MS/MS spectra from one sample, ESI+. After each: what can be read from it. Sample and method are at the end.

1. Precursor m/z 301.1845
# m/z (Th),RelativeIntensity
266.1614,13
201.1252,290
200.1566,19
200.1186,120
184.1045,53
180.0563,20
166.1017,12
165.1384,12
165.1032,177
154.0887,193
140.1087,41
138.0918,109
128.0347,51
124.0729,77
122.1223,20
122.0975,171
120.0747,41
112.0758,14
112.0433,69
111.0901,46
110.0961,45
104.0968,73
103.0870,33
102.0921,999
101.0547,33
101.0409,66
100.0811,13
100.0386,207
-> Fragments with one fitting formula: 102.0921 C5H12NO+, 100.0386 C4H6NO2+. No confident formula. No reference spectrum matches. Eluted at 120 s.

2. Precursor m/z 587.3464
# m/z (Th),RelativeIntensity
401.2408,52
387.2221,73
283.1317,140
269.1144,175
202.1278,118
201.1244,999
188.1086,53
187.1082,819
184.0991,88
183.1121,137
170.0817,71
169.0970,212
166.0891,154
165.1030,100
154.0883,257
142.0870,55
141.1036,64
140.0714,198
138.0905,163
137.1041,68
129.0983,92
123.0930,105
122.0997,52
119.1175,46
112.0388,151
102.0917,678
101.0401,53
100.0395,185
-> [M+H]+ of C26H46N6O9, probably desmethylenylnocardamine, O=C1CCC(=O)N(O)CCCCCNC(=O)CCC(=O)N(O)CCCCNC(=O)CCC(=O)N(O)CCCCCN1. Likely class: Macrolactams. Eluted at 113 s.
Possible structures for C26H46N6O9 [M+H]+ (probability): desmethylenylnocardamine, O=C1CCC(=O)N(O)CCCCCNC(=O)CCC(=O)N(O)CCCCNC(=O)CCC(=O)N(O)CCCCCN1: 85% | something else: 15%

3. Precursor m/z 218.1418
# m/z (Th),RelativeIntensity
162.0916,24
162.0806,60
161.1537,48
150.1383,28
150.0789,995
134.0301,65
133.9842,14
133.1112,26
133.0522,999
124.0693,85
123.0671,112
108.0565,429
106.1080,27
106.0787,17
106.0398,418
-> Precursor loses C5H8 to 150.0789. Tentative composition C11H16N5+. This scan alone may not settle the call. Eluted at 117 s.

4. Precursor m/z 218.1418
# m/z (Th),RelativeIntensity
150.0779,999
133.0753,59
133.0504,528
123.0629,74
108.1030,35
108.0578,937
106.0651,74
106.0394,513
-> Precursor loses C5H8 to 150.0779. Ion C11H16N5+, likely [M+H]+ of C11H15N5; structure open. This scan alone may not settle the call. Eluted at 119 s.
Possible structures for C11H15N5 [M+H]+ (probability): 9-methyl-N-(3-methylbut-2-enyl)purin-6-amine, CC(C)=CCNc1ncnc2c1ncn2C: 36% | CC(C)=CCNc1ncnc2c1cnn2C: 18% | 7-methyl-N-(3-methylbut-2-enyl)purin-6-amine, CC(C)=CCNc1ncnc2ncn(C)c12: 11% | something else: 35%

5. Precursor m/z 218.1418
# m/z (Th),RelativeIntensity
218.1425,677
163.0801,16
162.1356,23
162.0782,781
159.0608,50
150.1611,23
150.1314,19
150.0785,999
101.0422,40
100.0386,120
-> Precursor loses C4H8 to 162.0782, C5H8 to 150.0785. No confident formula. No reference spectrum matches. Eluted at 119 s.

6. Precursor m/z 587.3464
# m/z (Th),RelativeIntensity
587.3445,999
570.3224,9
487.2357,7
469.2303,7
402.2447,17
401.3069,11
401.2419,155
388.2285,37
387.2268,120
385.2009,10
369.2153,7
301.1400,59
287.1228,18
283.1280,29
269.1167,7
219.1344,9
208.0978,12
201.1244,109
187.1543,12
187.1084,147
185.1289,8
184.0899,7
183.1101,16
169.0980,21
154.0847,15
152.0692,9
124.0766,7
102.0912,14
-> Tentative formulas, best first: C31H47N4O7+, score 0.21. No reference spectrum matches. Eluted at 113 s.

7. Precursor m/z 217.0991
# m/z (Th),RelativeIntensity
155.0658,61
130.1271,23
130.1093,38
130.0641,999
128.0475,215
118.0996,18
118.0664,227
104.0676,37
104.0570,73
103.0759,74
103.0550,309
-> Ion C12H13N2O2+, likely [M+H]+ of C12H12N2O2; structure open. This scan alone may not settle the call. Eluted at 123 s.

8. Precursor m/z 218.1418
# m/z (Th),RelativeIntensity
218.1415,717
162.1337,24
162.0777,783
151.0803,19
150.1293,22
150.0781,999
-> Precursor loses C4H8 to 162.0777, C5H8 to 150.0781. Ion C11H16N5+, likely [M+H]+ of C11H15N5; structure open. This scan alone may not settle the call. Eluted at 118 s.
Possible structures for C11H15N5 [M+H]+ (probability): 9-methyl-N-(3-methylbut-2-enyl)purin-6-amine, CC(C)=CCNc1ncnc2c1ncn2C: 36% | CC(C)=CCNc1ncnc2c1cnn2C: 5% | 7-methyl-N-(3-methylbut-2-enyl)purin-6-amine, CC(C)=CCNc1ncnc2ncn(C)c12: 5% | something else: 54%

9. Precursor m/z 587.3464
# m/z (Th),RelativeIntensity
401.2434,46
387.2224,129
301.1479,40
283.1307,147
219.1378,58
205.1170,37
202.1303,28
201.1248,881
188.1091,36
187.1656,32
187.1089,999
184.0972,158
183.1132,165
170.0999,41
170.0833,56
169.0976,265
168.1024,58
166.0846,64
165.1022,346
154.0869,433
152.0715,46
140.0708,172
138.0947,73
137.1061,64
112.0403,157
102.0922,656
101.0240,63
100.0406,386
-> [M+H]+ of C26H46N6O9, probably desmethylenylnocardamine, O=C1CCC(=O)N(O)CCCCCNC(=O)CCC(=O)N(O)CCCCNC(=O)CCC(=O)N(O)CCCCCN1. Likely class: Macrolactams. Eluted at 112 s.
Possible structures for C26H46N6O9 [M+H]+ (probability): desmethylenylnocardamine, O=C1CCC(=O)N(O)CCCCCNC(=O)CCC(=O)N(O)CCCCNC(=O)CCC(=O)N(O)CCCCCN1: 86% | something else: 14%

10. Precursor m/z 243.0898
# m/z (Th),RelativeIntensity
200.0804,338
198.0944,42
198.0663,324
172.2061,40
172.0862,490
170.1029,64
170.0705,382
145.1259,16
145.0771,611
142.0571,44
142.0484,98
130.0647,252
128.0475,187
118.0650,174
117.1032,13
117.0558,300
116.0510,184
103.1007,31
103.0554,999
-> Precursor loses CH3NO to 198.0663. Tentatively lumichrome, Cc1cc2nc3[nH]c(=O)[nH]c(=O)c3nc2cc1C (C12H10N4O2, [M+H]+). Eluted at 134 s.

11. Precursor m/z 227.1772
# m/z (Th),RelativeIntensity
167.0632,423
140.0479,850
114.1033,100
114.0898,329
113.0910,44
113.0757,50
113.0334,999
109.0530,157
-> Tentative composition C12H23N2O2+. This scan alone may not settle the call. Some main peaks are unassigned, so the spectrum may be mixed. Eluted at 141 s.

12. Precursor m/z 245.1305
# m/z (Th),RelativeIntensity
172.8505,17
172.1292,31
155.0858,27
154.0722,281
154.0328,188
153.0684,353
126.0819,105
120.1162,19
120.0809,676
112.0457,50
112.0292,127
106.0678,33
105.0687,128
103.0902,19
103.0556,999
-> The ion is C14H17N2O2+. This scan alone may not settle the call. Eluted at 123 s.

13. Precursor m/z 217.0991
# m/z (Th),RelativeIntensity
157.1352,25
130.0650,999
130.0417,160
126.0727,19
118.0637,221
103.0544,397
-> Tentative composition C12H13N2O2+. This scan alone may not settle the call. Eluted at 125 s.
Possible structures for C12H12N2O2 [M+H]+ (probability): N-Acetyl-beta-oxotryptamine, CC(=O)NCC(=O)c1c[nH]c2ccccc12: 37% | something else: 63%

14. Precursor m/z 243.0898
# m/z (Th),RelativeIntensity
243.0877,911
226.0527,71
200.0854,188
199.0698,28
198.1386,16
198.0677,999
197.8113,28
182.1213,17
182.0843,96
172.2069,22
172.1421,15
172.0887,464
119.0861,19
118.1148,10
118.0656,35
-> Precursor loses CH3NO to 198.0677. The ion is C12H11N4O2+. This scan alone may not settle the call. Eluted at 134 s.

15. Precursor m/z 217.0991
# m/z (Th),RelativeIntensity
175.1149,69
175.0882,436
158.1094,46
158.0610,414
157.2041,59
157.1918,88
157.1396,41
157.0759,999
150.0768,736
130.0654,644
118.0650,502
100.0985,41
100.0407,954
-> Precursor loses C2H2O to 175.0882, C2H4O2 to 157.0759. The ion is C12H13N2O2+. This scan alone may not settle the call. Eluted at 123 s.

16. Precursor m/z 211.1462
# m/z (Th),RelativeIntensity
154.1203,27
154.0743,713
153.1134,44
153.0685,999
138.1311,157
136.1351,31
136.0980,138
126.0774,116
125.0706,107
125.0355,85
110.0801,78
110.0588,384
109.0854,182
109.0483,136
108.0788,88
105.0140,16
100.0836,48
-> The ion is C11H19N2O2+. This scan alone may not settle the call. Some main peaks are unassigned, so the spectrum may be mixed. Eluted at 108 s.

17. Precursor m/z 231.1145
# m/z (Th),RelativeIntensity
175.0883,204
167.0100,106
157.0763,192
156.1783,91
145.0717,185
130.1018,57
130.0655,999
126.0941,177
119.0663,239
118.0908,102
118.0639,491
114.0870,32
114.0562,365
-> Ion C13H15N2O2+, likely [M+H]+ of C13H14N2O2; structure open. This scan alone may not settle the call. Eluted at 137 s.

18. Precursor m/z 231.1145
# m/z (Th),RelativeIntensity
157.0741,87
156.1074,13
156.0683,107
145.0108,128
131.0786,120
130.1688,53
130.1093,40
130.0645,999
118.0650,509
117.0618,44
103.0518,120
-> Ion C13H15N2O2+, likely [M+H]+ of C13H14N2O2; structure open. This scan alone may not settle the call. Eluted at 137 s.
Possible structures for C13H14N2O2 [M+H]+ (probability): CCOC(=O)C(C#N)=CC=C1C=CN(C)C=C1: 20% | something else: 80%

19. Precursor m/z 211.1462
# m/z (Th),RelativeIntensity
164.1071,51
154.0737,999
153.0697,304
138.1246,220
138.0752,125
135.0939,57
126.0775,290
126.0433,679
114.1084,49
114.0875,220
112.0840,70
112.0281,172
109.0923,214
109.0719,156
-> [M+H]+ of C11H18N2O2; a weak lead is Cyclo(proline-leucine), CC(C)CC1NC(=O)C2CCCN2C1=O or something close to it. Likely class: Carboxylic acids and derivatives. Eluted at 109 s.
Possible structures for C11H18N2O2 [M+H]+ (probability): Cyclo(proline-leucine), CC(C)CC1NC(=O)C2CCCN2C1=O: 67% | something else: 33%

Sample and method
Species: Salinispora oceanensis
Acquired on: 6520 Quadrupole Time-of-Flight LC/MS
Run details: setting: isolation site: Madeira Islands; strain: CNY_673; medium: A1 medium; extract: ethyl acetate; time: day 7
Study: Salinispora chemotyping project
